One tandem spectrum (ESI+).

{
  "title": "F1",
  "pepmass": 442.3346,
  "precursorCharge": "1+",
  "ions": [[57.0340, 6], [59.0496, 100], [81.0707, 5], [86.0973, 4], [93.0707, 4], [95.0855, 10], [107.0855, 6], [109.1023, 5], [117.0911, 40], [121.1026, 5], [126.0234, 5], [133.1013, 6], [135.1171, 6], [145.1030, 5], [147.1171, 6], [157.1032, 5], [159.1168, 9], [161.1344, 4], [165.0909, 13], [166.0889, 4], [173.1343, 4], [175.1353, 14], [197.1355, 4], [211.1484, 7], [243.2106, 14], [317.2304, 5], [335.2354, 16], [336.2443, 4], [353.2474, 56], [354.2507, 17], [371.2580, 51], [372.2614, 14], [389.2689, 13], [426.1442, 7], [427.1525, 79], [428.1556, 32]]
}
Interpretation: Tentative composition C21H48NO8+. This scan alone may not settle the call. Observed at 3.7 min.

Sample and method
Species: Mus musculus
Mass spectrometer: Q-Exactive
Preparation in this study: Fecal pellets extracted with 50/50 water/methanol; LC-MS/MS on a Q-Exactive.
Run details: genotype: LDLR knockout; treatment: intermittent hypoxia (IHH); dose: 8 weeks; extract: 50/50 water/methanol; setting: In chamber; time: collection 5; medium: high-fat diet; latitude and longitude as deposited: 32.84 N, 117.26 W; cage: 1; material: feces
Data set: Mouse Fecal Metabolites
Keywords: Mouse, Fecal, Feces
MassIVE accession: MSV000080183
